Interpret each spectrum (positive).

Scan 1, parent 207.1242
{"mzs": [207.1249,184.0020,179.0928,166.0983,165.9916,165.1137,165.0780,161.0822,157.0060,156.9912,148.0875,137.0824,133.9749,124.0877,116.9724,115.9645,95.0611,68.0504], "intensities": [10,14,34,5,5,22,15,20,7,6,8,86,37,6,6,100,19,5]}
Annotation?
Ion formula C10H15N4O+; adduct and structure open. This scan alone may not settle the call. RT = 10.0 min

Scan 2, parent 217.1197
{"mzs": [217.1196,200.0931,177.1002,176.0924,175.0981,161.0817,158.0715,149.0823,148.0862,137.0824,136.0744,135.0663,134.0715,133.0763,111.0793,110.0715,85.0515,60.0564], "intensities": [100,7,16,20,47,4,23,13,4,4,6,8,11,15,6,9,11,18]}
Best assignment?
Fragment formulas: 175.0981 C9H11N4+, 158.0715 C9H8N3+, 149.0823 C7H9N4+, 133.0763 C8H9N2+. Best ion formula, uncertain: C10H13N6+. RT = 10.1 min

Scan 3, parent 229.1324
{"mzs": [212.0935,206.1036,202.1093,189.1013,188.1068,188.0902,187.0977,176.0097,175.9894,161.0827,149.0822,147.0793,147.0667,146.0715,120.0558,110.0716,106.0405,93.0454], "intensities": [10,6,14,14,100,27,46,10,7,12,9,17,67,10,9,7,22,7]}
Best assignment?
Small ions: 161.0827 C8H9N4+, 93.0454 C5H5N2+. RT = 10.0 min

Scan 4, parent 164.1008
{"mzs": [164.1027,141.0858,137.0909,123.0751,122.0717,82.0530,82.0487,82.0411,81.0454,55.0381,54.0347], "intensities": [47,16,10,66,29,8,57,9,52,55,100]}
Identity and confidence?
Unassigned. RT = 10.3 min

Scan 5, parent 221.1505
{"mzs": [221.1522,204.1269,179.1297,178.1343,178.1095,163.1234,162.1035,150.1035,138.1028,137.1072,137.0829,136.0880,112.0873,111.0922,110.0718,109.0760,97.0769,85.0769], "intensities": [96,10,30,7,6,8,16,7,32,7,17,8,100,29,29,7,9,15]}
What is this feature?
Likely formula C10H16N6 ([M+H]+, ion C10H17N6+). RT = 10.2 min

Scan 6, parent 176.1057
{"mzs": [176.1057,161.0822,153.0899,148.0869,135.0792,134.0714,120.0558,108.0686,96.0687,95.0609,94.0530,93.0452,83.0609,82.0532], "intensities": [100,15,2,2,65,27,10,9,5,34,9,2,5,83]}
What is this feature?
Small ions: 134.0714 C7H8N3+, 120.0558 C6H6N3+. RT = 10.3 min

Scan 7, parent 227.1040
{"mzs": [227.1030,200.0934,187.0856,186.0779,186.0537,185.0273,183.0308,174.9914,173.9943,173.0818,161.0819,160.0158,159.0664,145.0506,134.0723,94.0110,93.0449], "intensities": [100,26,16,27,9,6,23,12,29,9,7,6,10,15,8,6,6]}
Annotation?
Precursor loses HCN to 200.0934. Small ions: 93.0449 C5H5N2+. RT = 10.1 min

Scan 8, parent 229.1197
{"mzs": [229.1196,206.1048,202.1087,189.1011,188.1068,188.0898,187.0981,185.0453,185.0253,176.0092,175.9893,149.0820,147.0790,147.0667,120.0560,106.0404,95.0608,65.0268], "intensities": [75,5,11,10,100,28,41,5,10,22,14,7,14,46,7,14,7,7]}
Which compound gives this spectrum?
Best ion formula, uncertain: C11H13N6+. RT = 10.1 min

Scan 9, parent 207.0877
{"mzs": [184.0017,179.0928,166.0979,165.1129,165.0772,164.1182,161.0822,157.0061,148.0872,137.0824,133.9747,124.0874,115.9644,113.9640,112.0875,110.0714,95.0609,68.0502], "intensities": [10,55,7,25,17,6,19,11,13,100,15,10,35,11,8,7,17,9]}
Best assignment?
Best ion formula, uncertain: C9H11N4O2+. This spectrum alone may not be enough to confirm it. RT = 10.1 min

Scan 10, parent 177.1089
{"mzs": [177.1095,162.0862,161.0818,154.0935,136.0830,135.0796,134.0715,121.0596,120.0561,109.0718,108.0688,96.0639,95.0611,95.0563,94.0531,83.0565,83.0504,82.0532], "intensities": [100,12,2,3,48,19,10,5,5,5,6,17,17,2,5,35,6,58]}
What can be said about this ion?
No annotation. RT = 10.4 min

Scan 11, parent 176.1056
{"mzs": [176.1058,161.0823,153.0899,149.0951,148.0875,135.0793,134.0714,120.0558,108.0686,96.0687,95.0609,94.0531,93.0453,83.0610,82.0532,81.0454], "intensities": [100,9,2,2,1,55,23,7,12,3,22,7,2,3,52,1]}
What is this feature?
Small ions: 134.0714 C7H8N3+, 120.0558 C6H6N3+. RT = 11.0 min

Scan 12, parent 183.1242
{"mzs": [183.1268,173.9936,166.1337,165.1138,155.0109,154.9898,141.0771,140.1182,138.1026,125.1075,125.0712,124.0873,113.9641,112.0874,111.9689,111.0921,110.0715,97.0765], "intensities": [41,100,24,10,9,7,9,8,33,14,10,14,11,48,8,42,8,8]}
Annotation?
Main product ions: 112.0874 C5H10N3+, 111.0921 C6H11N2+. Likely formula C8H14N4O ([M+H]+, ion C8H15N4O+). RT = 10.2 min

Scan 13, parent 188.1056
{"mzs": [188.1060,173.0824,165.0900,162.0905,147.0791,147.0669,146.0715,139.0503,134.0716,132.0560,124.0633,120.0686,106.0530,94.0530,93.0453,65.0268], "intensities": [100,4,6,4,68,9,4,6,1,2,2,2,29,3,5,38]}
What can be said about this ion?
Small ions: 173.0824 C9H9N4+, 147.0669 C7H7N4+, 146.0715 C8H8N3+. RT = 10.3 min

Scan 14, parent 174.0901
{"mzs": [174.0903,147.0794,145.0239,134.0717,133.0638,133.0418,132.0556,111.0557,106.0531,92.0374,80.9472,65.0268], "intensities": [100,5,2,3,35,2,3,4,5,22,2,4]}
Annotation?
Precursor loses HCN to 147.0794. Small ions: 134.0717 C7H8N3+, 132.0556 C7H6N3+. RT = 9.8 min

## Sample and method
Sample origin: Homo sapiens
Acquired on: Q Exactive
Sample metadata: treatment: anti-inflammatory diet; method: C18 reverse phase, ESI positive, Q Exactive; extract: methanol-water (1:1); material: feces; time: visit T1; clinical group: rheumatoid arthritis
Data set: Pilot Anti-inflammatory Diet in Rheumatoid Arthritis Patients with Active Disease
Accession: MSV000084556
